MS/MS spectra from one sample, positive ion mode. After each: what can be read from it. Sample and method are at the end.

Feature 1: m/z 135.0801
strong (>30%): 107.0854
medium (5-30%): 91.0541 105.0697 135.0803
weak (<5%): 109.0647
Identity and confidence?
C9H11O+; most likely C9H10O as [M+H]+. No structure assigned. tR 225 s.
Chance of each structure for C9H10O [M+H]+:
- 3,4-Dimethylbenzaldehyde, Cc1ccc(C=O)cc1C 0.15
- 2,4-Dimethylbenzaldehyde, Cc1ccc(C=O)c(C)c1 0.07
- 3,5-Dimethylbenzaldehyde, Cc1cc(C)cc(C=O)c1 0.04
- something else 0.74
Peaks:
- 91.0541 C7H7+ (loss of C2H4O)
- 105.0697 C8H9+ (loss of CH2O)
- 107.0854 C8H11+ (loss of CO)
- 109.0647 C7H9O+ (loss of C2H2)
- 135.0803 C9H11O+ precursor

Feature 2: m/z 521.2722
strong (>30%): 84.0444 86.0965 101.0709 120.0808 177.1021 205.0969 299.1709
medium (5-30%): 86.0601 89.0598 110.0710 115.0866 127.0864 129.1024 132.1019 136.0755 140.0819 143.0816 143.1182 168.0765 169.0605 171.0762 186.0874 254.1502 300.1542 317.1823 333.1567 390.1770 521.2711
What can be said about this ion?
Tentatively CC(C)CC(NC(=O)C(Cc1ccccc1)NC(=O)CNC(=O)C(CCC(N)=O)NC(=O)CN)C(=O)O or a related isomer (C24H36N6O7, [M+H]+). Likely class: Polypeptides. tR 134 s.
Peaks:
- 84.0444 C4H6NO+
- 86.0601 C4H8NO+
- 86.0965 C5H12N+
- 101.0709 C4H9N2O+
- 110.0710 C5H8N3+
- 115.0866 C5H11N2O+
- 120.0808 C8H10N+
- 127.0864 C6H11N2O+
- 129.1024 C6H13N2O+
- 132.1019 C6H14NO2+
- 136.0755 C8H10NO+
- 140.0819 C6H10N3O+
- 143.0816 C6H11N2O2+
- 143.1182 C7H15N2O+
- 168.0765 C7H10N3O2+
- 169.0605 C7H9N2O3+
- 171.0762 C7H11N2O3+
- 177.1021 C10H13N2O+
- 186.0874 C7H12N3O3+
- 205.0969 C11H13N2O2+
- 254.1502 C12H20N3O3+
- 299.1709 C13H23N4O4+
- 300.1542 C13H22N3O5+
- 317.1823 C13H25N4O5+
- 390.1770 C18H24N5O5+ (loss of C6H13NO2)
- 521.2711 C24H37N6O7+ precursor

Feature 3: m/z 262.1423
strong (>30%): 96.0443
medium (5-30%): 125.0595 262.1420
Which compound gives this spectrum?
C15H20NO3+; most likely C15H19NO3 as [M+H]+. No structure assigned. tR 184 s.
Peaks:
- 96.0443 C5H6NO+ (loss of C10H14O2)
- 125.0595 C7H9O2+ (loss of C8H11NO)
- 262.1420 C15H20NO3+ precursor

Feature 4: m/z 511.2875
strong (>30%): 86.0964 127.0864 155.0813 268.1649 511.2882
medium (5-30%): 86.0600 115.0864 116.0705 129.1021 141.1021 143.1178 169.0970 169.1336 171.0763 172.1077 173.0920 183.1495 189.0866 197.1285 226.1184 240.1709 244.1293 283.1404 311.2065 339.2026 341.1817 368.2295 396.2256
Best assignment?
Ion formula probably C23H39N6O7+. The call may need more than this one scan. tR 107 s.
Peaks:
- 86.0600 C4H8NO+
- 86.0964 C5H12N+
- 115.0864 C5H11N2O+
- 116.0705 C5H10NO2+
- 127.0864 C6H11N2O+
- 129.1021 C6H13N2O+
- 141.1021 C7H13N2O+
- 143.1178 C7H15N2O+
- 155.0813 C7H11N2O2+
- 169.0970 C8H13N2O2+
- 169.1336 C9H17N2O+
- 171.0763 C7H11N2O3+
- 172.1077 C7H14N3O2+
- 173.0920 C7H13N2O3+
- 183.1495 C10H19N2O+
- 189.0866 C7H13N2O4+
- 197.1285 C10H17N2O2+
- 226.1184 C10H16N3O3+
- 240.1709 C12H22N3O2+
- 244.1293 C10H18N3O4+
- 268.1649 C13H22N3O3+
- 283.1404 C12H19N4O4+
- 339.2026 C16H27N4O4+ (loss of C7H12N2O3)
- 341.1817 C15H25N4O5+ (loss of C8H14N2O2)
- 368.2295 C17H30N5O4+ (loss of C6H9NO3)
- 396.2256 C18H30N5O5+ (loss of C5H9NO2)
- 511.2882 C23H39N6O7+ precursor

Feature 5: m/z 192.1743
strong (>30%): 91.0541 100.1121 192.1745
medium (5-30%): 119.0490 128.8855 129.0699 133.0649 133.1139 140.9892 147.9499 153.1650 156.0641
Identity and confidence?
[M]+ of C13H22N; best candidate, uncertain: Benzyl-triethylammonium, CC[N+](CC)(CC)Cc1ccccc1. This scan alone may not settle the call. tR 514 s.
Chance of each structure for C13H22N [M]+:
- Benzyl-triethylammonium, CC[N+](CC)(CC)Cc1ccccc1 0.69
- something else 0.31
Peaks:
- 91.0541 C7H7+ (loss of C6H15N)
- 100.1121 C6H14N+ (loss of C7H8)
- 192.1745 C13H22N+ precursor

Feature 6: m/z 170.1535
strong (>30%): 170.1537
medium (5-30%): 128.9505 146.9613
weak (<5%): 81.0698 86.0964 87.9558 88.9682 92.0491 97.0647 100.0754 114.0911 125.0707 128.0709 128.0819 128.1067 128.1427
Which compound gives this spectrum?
Ion formula C10H20NO+; adduct and structure open. This scan alone may not settle the call. tR 198 s.

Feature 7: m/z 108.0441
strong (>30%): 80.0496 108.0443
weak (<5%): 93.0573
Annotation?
C6H6NO+; most likely C6H5NO as [M+H]+. No structure assigned. tR 137 s.
Chance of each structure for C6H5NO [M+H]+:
- Pyridine-3-carbaldehyde, O=Cc1cccnc1 0.48
- Pyridine-2-carbaldehyde, O=Cc1ccccn1 0.05
- Pyridine-4-carbaldehyde, O=Cc1ccncc1 0.04
- something else 0.43
Peaks:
- 80.0496 C5H6N+ (loss of CO)
- 108.0443 C6H6NO+ precursor

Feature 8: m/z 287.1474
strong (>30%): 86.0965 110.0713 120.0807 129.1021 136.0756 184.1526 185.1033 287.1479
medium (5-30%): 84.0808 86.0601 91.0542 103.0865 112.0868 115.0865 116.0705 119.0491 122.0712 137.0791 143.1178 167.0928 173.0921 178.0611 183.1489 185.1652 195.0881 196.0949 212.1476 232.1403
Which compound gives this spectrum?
Small ions: 120.0807 C8H10N+, 116.0705 C5H10NO2+, 115.0865 C5H11N2O+, 103.0865 C4H11N2O+, 91.0542 C7H7+, 86.0965 C5H12N+, 86.0601 C4H8NO+, 84.0808 C5H10N+. No confident formula. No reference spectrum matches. tR 30 s.

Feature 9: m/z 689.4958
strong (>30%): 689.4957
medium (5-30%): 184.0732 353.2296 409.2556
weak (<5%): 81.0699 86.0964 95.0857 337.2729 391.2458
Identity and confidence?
Small ions: 86.0964 C5H12N+, 81.0699 C6H9+. Tentative formulas, best first: C41H69O8+ (93% of fragment height). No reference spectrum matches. tR 407 s.

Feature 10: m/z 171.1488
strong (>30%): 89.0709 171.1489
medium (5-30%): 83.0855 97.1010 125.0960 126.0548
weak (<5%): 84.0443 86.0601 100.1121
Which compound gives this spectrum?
C9H19N2O+; most likely C9H18N2O as [M+H]+. No structure assigned. tR 377 s.
Chance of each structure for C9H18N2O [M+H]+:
- 2-amino-N-cyclohexylpropanamide, CC(N)C(=O)NC1CCCCC1 0.07
- 2-(methylamino)-N-(1-methylcyclopentyl)acetamide, CNCC(=O)NC1(C)CCCC1 0.04
- 1-Cyclohexyl-3-ethylurea, CCNC(=O)NC1CCCCC1 0.04
- something else 0.85
Peaks:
- 83.0855 C6H11+ (loss of C3H8N2O)
- 86.0601 C4H8NO+ (loss of C5H11N)
- 89.0709 C3H9N2O+ (loss of C6H10)
- 97.1010 C7H13+ (loss of C2H6N2O)
- 100.1121 C6H14N+ (loss of C3H5NO)
- 125.0960 C8H13O+ (loss of CH6N2)
- 171.1489 C9H19N2O+ precursor

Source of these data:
Species: Homo sapiens
Instrument: Q Exactive
Study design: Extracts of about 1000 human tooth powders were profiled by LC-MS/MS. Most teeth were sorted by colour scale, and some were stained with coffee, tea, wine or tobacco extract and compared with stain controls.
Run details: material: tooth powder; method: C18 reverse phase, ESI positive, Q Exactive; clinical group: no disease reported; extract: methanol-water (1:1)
Data set: phase2 1000 teeth
